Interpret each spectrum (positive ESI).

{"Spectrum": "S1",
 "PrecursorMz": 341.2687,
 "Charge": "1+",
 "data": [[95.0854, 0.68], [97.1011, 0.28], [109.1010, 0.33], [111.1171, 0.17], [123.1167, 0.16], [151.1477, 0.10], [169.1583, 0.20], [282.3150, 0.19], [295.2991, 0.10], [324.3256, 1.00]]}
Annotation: Best ion formula, uncertain: C20H37O4+. This ion alone may not settle the call. (p = 0.73). tR 30.3 min.
Assigned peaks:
  m/z 95.0854 C7H11+
  m/z 97.1011 C7H13+
  m/z 109.1010 C8H13+
  m/z 111.1171 C8H15+
  m/z 123.1167 C9H15+
  m/z 151.1477 C11H19+
  m/z 169.1583 C11H21O+

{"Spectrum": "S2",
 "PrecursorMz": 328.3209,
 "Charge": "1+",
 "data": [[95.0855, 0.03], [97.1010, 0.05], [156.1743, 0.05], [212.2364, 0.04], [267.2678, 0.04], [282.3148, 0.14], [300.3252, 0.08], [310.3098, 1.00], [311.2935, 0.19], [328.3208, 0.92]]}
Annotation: [M+H]+ of C20H41NO2; a weak lead is NAE 18:0, CCCCCCCCCCCCCCCCCC(=O)NCCO or something close to it. (p = 0.60). tR 30.4 min.
Assigned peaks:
  m/z 97.1010 C7H13+
  m/z 156.1743 C10H22N+
  m/z 282.3148 C19H40N+ (CH2O2 lost)
  m/z 300.3252 C19H42NO+ (CO lost)
  m/z 310.3098 C20H40NO+ (H2O lost)
  m/z 311.2935 C20H39O2+ (NH3 lost)
  m/z 328.3208 C20H42NO2+ (precursor)
Chance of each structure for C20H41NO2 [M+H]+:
  NAE 18:0, CCCCCCCCCCCCCCCCCC(=O)NCCO 0.60
  other 0.40

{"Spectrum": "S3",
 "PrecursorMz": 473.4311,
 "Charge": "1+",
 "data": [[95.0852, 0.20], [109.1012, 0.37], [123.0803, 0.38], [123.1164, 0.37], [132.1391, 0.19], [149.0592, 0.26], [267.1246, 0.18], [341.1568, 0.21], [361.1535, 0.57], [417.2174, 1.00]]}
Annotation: By mass alone: 132.1391 C7H18NO+, 123.1164 C9H15+, 109.1012 C8H13+, 95.0852 C7H11+. tR 30.4 min.

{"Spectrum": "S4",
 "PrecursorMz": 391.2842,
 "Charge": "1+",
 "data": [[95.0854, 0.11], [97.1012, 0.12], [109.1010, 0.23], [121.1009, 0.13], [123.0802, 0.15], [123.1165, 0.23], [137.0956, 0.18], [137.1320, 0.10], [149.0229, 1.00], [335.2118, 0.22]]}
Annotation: Best ion formula, uncertain: C24H39O4+. (p = 0.86). tR 29.4 min.
Assigned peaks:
  m/z 95.0854 C7H11+
  m/z 97.1012 C7H13+
  m/z 109.1010 C8H13+
  m/z 121.1009 C9H13+
  m/z 123.0802 C8H11O+
  m/z 123.1165 C9H15+
  m/z 137.0956 C9H13O+
  m/z 137.1320 C10H17+
  m/z 149.0229 C8H5O3+

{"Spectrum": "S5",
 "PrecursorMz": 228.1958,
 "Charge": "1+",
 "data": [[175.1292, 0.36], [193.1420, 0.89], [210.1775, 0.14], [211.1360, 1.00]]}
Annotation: Best ion formula, uncertain: C13H26NO2+. This scan alone may not settle the call. Much of the strong signal is not assigned to this ion. tR 30.3 min.

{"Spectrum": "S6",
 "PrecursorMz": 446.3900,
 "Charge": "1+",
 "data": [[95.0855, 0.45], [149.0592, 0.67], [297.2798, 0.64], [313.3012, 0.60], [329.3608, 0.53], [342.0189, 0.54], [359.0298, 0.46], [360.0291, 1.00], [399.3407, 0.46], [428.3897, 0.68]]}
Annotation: By mass alone: 95.0855 C7H11+. tR 30.6 min.

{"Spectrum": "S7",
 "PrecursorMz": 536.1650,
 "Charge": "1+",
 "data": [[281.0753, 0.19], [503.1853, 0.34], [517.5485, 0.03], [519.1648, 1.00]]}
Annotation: Likely siloxane background ion. This scan alone may not settle the call. (p = 0.93). tR 29.3 min.

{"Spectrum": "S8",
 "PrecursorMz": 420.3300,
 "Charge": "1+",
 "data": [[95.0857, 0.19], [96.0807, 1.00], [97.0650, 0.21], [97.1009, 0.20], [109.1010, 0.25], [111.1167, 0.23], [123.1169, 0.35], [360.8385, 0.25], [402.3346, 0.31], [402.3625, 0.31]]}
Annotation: By mass alone: 123.1169 C9H15+, 111.1167 C8H15+, 109.1010 C8H13+, 97.1009 C7H13+, 96.0807 C6H10N+, 95.0857 C7H11+. tR 29.7 min.

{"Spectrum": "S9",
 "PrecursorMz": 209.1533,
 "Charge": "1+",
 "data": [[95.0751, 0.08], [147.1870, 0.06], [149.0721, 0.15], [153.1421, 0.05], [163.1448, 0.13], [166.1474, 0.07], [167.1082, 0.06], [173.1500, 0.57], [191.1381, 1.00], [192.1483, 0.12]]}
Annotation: Best ion formula, uncertain: C13H21O2+. Much of the strong signal is not assigned to this ion. tR 30.5 min.

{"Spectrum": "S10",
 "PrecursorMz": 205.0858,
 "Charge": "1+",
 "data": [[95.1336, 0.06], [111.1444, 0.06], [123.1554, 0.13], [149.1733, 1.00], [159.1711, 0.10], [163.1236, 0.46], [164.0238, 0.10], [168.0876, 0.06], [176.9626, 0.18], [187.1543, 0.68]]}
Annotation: The ion is C12H13O3+. This scan alone may not settle the call. Much of the strong signal is not assigned to this ion. tR 29.8 min.

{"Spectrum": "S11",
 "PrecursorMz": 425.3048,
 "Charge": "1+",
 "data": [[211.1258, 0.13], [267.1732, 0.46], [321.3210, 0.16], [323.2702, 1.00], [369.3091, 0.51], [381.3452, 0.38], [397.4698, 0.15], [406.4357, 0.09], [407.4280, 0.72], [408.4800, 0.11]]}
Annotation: Best ion formula, uncertain: C28H41O3+. tR 29.9 min.

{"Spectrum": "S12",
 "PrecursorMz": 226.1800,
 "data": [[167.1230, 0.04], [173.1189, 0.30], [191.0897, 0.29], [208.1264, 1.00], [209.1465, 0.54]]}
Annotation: The ion is C13H24NO2+. This scan alone may not settle the call. Much of the strong signal is not assigned to this ion. tR 30.4 min.

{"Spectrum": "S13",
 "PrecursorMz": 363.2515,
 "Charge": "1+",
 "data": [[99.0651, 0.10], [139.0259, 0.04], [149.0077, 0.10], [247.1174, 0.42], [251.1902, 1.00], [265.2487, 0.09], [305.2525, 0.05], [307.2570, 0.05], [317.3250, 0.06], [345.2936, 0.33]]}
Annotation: The ion is C20H36NaO4+. This scan alone may not settle the call. tR 30.2 min.

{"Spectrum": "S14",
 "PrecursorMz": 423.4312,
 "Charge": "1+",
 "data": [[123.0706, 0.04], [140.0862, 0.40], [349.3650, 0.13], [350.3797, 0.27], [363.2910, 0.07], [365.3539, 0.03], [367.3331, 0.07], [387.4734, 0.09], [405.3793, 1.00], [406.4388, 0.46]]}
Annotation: The ion is C27H55N2O+. This scan alone may not settle the call. Much of the strong signal is not assigned to this ion. tR 30.0 min.

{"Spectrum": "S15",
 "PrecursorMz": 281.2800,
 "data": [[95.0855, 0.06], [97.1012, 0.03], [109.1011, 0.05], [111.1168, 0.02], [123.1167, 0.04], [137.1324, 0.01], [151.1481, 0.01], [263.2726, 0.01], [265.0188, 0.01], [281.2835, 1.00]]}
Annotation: No annotation. tR 29.9 min.

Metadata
Source: Homo sapiens
Instrument: LTQ Orbitrap Velos
Run details: treatment: icMERS-CoV infection; time: 36 h; method: lipidomics LC-MS/MS, HSST3 column, positive mode; material: primary lung fibroblasts
Project: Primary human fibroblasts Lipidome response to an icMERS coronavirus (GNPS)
